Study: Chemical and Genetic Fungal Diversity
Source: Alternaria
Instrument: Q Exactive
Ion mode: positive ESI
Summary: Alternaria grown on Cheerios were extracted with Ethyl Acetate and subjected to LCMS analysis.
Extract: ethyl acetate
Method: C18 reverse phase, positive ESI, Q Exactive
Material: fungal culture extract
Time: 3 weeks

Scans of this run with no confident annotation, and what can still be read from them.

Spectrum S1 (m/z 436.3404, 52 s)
57.0701   12% <C4H9+>
58.9149   3%
70.0648   3%
71.0855   14% <C5H11+>
90.1119   3%
93.0055   3%
149.0231   100% <C8H5O3+>
167.0339   6% <C8H7O4+>
198.1122   4% <C10H16NO3+>
229.0729   3%
229.8328   3%
230.0387   4%
233.0294   3%
270.0416   5%
272.0793   12%
288.0513   6%
321.0888   17%
336.0513   5%
372.3445   4%
ID: [M+NH4]+ of C26H42O4; probably Diisononyl phthalate, CC(C)CCCCCCOC(=O)c1ccccc1C(=O)OCCCCCCC(C)C or a near isomer.
Ranked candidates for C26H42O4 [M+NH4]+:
- Diisononyl phthalate, CC(C)CCCCCCOC(=O)c1ccccc1C(=O)OCCCCCCC(C)C: 0.76
- Bis(3,5,5-trimethylhexyl) phthalate, CC(CCOC(=O)c1ccccc1C(=O)OCCC(C)CC(C)(C)C)CC(C)(C)C: 0.06
- Dinonyl phthalate, CCCCCCCCCOC(=O)c1ccccc1C(=O)OCCCCCCCCC: 0.04
- not listed: 0.14

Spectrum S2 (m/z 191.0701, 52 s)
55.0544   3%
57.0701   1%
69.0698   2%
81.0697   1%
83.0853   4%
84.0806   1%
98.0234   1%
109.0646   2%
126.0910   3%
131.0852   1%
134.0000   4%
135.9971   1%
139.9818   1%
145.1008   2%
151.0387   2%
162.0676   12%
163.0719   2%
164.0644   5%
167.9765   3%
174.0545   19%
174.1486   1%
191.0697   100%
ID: Ion formula probably C11H11O3+. Possibly formed in the source.

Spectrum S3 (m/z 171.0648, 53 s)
69.0334   7% <C4H5O+>
72.0443   9%
79.0541   5% <C6H7+ loss of C2H4O4>
81.0697   5% <C6H9+ loss of C2H2O4>
83.0490   14% <C5H7O+ loss of C3H4O3>
85.0282   23% <C4H5O2+ loss of C4H6O2>
89.0707   19%
97.0646   10% <C6H9O+ loss of C2H2O3>
107.9501   5%
110.0599   7%
111.0438   100% <C6H7O2+ loss of C2H4O2>
113.0231   22% <C5H5O3+ loss of C3H6O>
125.0595   29% <C7H9O2+ loss of CH2O2>
125.9607   10%
130.9662   16%
139.0724   5%
148.0182   5%
148.9767   48%
152.0699   5%
153.0543   21% <C8H9O3+ loss of H2O>
154.0857   5%
171.0652   43% <C8H11O4+ precursor>
ID: Ion C8H11O4+, likely [M+H]+ of C8H10O4; structure open.

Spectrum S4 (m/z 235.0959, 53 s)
95.0852   7% <C7H11+>
113.9633   6%
119.0854   6% <C9H11+>
133.1009   6% <C10H13+>
158.0598   19%
161.0957   26% <C11H13O+ loss of C2H2O3>
174.0672   14% <C11H10O2+•>
175.0748   46% <C11H11O2+ loss of C2H4O2>
175.1475   6%
179.1067   6% <C11H15O2+ loss of C2O2>
185.0593   22% <C12H9O2+ loss of CH6O2>
189.0906   52% <C12H13O2+ loss of CH2O2>
191.0699   20% <C11H11O3+ loss of C2H4O>
193.0487   6% <C10H9O4+ loss of C3H6>
193.9300   6%
207.0645   20% <C11H11O4+ loss of C2H4>
211.9409   7%
217.0499   6%
217.0837   75%
217.0972   100%
218.0999   9%
235.0967   60% <C13H15O4+ precursor>
ID: Ion C13H15O4+, likely [M+H]+ of C13H14O4; structure open.

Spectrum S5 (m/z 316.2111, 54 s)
57.0701   2%
81.0697   2%
84.0806   4% <C5H10N+>
85.0646   6% <C5H9O+>
99.0438   2%
102.0912   5% <C5H12NO+>
115.0386   4% <C5H7O3+>
123.1165   4% <C9H15+>
144.0652   3%
159.0648   19% <C7H11O4+>
176.0913   25% <C7H14NO4+>
216.1225   92% <C10H18NO4+>
217.1259   6%
260.1488   2%
316.2108   100% <C16H30NO5+ precursor>
ID: Tentatively COC(=O)CCC(=O)OCCN1C(C)(C)CC(O)CC1(C)C (C16H29NO5, [M+H]+).
Ranked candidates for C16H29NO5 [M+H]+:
- COC(=O)CCC(=O)OCCN1C(C)(C)CC(O)CC1(C)C: 0.66
- C=C(CC(=O)OC)OOCCN1C(C)(C)CC(O)CC1(C)C: 0.06
- COC(=O)CCC(=O)OCCN1C(C)(C)CCC(O)C1(C)C: 0.03
- not listed: 0.25

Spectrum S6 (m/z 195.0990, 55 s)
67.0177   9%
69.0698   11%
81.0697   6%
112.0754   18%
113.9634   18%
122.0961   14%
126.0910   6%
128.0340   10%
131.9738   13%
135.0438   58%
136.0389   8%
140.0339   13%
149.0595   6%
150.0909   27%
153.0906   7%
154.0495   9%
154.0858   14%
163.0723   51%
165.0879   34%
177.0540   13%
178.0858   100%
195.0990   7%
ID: Ion formula probably C9H16NaO3+. This scan alone may not settle the call. Much of the strong signal is not assigned to this ion.

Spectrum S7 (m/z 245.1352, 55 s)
151.0723   30%
163.0722   6% <C6H7N6+ loss of C2H10O3>
165.0879   100% <C6H9N6+ loss of C2H8O3>
166.0924   3%
181.0828   6% <C6H9N6O+ loss of C2H8O2>
183.0985   3%
195.0984   62% <C7H11N6O+ loss of CH6O2>
196.1017   2%
213.1089   4%
227.1245   19% <C8H15N6O2+ loss of H2O>
245.1342   3% <C8H17N6O3+ precursor>
ID: Ion C8H17N6O3+, likely [M+H]+ of C8H16N6O3; structure open.
Ranked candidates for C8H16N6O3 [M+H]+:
- COCNc1nc(NCO)nc(NCOC)n1: 0.30
- COCN(COC)c1nc(N)nc(NCO)n1: 0.18
- not listed: 0.52

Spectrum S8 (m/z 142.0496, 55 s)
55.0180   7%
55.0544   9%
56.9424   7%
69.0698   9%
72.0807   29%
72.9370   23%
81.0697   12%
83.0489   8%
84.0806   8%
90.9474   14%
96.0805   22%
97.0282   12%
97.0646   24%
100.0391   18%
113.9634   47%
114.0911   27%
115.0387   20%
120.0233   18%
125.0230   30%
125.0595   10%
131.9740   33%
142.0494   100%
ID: Composition C6H8NO3+; not identified further. This scan alone may not settle the call.

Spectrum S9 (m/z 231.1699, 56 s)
55.0545   5% <C4H7+>
72.0807   100% <C4H10N+>
73.0840   3%
83.0853   3%
86.0962   15% <C5H12N+>
126.0913   2%
132.1016   6% <C6H14NO2+ loss of C5H9NO>
151.0723   9%
162.0676   19%
190.0625   22%
231.1700   8% <C11H23N2O3+ precursor>
ID: Ion C11H23N2O3+, likely [M+H]+ of C11H22N2O3; structure open.
Ranked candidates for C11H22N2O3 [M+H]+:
- Valylleucine, CC(C)CC(NC(=O)C(N)C(C)C)C(=O)O: 0.14
- ValylIsoleucine, CCC(C)C(NC(=O)C(N)C(C)C)C(=O)O: 0.06
- not listed: 0.80

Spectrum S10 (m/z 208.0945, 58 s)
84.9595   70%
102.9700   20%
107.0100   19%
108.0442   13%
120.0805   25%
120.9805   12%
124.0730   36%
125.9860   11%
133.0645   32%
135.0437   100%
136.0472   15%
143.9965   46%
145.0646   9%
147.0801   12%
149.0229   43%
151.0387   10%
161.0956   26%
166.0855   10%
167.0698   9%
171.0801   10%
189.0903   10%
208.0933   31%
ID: Ion formula probably C9H15NNaO3+. This spectrum alone may not be enough to confirm it.

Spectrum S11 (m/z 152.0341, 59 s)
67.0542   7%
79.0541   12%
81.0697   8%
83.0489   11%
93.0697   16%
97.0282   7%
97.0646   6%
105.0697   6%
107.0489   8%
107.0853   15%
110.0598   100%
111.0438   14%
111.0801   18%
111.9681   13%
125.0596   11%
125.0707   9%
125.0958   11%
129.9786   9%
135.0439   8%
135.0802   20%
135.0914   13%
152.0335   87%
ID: Small ions: 97.0282 C5H5O2+. No formula scored well. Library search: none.

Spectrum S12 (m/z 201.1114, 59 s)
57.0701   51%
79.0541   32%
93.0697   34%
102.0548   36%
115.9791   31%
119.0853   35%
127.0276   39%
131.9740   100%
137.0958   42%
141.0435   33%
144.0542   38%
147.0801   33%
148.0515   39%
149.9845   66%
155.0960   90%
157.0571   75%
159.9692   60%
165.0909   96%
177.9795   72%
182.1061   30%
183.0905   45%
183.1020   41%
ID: Ion C10H17O4+, likely [M+H]+ of C10H16O4; structure open.

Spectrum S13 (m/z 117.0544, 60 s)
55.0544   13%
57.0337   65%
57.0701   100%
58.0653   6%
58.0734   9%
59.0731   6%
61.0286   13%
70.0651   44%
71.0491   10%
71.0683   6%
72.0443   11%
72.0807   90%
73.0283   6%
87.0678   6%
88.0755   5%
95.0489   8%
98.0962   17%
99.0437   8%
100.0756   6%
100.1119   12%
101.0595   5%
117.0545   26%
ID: Losses from the precursor: C2H4O2 to 57.0337. Small ions: 101.0595 C5H9O2+, 99.0437 C5H7O2+, 73.0283 C3H5O2+, 72.0443 C3H6NO+, 71.0491 C4H7O+, 61.0286 C2H5O2+, 57.0701 C4H9+, 57.0337 C3H5O+, 55.0544 C4H7+. No formula scored well. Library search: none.

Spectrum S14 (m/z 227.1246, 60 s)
69.0698   4%
86.0962   3%
90.9764   3%
95.0852   4%
128.9503   4%
135.1166   4%
146.9613   4%
151.0724   19%
153.0547   3%
163.0723   100% <C6H7N6+ loss of C2H8O2>
163.1102   5%
163.9399   11%
164.0746   3%
165.0879   91% <C6H9N6+ loss of C2H6O2>
167.0696   4%
181.0853   4%
181.9503   9%
186.9558   6%
195.0985   80% <C7H11N6O+ loss of CH4O>
196.1018   3%
210.1117   7%
227.1260   6% <C8H15N6O2+ precursor>
ID: Ion formula probably C8H15N6O2+. Another ion of the same compound would help confirm this.

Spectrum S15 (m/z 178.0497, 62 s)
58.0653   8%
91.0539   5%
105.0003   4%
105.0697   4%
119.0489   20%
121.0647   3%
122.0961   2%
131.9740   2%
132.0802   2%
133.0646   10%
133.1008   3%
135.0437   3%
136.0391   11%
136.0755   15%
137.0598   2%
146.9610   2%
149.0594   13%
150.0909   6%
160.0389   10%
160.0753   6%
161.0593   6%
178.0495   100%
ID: Composition C9H8NO3+; not identified further. This scan alone may not settle the call.

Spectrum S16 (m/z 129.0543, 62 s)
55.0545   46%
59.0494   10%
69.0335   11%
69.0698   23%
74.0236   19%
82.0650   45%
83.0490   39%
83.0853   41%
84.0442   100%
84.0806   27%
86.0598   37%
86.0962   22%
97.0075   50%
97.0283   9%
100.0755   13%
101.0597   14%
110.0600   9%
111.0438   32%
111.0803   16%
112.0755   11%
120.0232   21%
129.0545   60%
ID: Losses from the precursor: H2O to 111.0438, CO to 101.0597, CH2O2 to 83.0490, C2H2O3 to 55.0545. Small ions: 111.0438 C6H7O2+, 101.0597 C5H9O2+, 97.0283 C5H5O2+, 84.0442 C4H6NO+, 83.0490 C5H7O+, 74.0236 C2H4NO2+, 69.0698 C5H9+, 69.0335 C4H5O+, 59.0494 C3H7O+, 55.0545 C4H7+. Possible markers: 84.0442 (glutamate or glutamine fragment). No formula scored well. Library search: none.

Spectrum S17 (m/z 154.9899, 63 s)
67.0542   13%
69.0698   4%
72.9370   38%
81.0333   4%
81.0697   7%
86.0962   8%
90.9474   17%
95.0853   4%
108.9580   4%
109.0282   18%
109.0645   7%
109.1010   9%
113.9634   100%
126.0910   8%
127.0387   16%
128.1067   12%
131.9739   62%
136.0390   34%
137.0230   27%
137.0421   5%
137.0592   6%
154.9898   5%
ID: Likely iron adduct ion: FeC4H7N2O+.

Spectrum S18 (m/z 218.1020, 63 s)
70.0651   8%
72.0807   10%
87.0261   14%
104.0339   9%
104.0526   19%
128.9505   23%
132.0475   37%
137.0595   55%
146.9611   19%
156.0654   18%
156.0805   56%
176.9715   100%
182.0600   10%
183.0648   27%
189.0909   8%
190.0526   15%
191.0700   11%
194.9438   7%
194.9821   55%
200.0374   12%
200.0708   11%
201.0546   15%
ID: Composition C9H16NO5+; not identified further. This scan alone may not settle the call. Much of the strong signal is not assigned to this ion.

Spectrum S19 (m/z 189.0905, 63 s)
55.0539   14% <C4H7+>
57.0695   5% <C4H9+>
69.0699   9% <C5H9+>
81.0697   6% <C6H9+>
83.0853   22%
84.0807   5%
94.0052   5%
97.1010   5%
98.0235   7%
109.0646   9% <C7H9O+ loss of C5H4O>
116.9731   7%
125.0959   5%
126.0911   16%
130.9893   8%
134.0001   24%
148.9768   5%
149.0230   7%
162.0676   100% <C10H10O2+•>
163.0718   5%
166.9875   12%
167.9767   8%
189.0904   5% <C12H13O2+ precursor>
ID: Ion formula probably C12H13O2+.

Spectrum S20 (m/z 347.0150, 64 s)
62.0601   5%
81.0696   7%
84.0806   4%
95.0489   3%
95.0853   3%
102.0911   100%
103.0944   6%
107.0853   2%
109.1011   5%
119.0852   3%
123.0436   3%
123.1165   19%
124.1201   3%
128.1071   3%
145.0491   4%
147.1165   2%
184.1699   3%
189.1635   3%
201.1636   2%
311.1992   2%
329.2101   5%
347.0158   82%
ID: Small ions: 123.1165 C9H15+, 102.0911 C5H12NO+, 81.0696 C6H9+, 62.0601 C2H8NO+. Tentative formulas, best first: C13H17BrClN2O2+, score 0.09. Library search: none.

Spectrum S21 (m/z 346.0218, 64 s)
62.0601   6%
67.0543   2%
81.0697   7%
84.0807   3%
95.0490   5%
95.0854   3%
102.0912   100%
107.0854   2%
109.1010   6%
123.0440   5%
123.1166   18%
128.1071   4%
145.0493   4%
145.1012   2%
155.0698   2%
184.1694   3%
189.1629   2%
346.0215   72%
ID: Small ions: 123.1166 C9H15+, 109.1010 C8H13+, 102.0912 C5H12NO+, 95.0490 C6H7O+, 81.0697 C6H9+, 62.0601 C2H8NO+. No formula scored well. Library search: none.

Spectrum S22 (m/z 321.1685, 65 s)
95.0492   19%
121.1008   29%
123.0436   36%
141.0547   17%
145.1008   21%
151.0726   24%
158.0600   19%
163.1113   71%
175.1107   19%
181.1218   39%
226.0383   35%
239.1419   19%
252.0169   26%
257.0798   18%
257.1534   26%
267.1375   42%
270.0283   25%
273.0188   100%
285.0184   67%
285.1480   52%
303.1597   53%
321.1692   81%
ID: Ion C18H25O5+, likely [M+H]+ of C18H24O5; structure open.
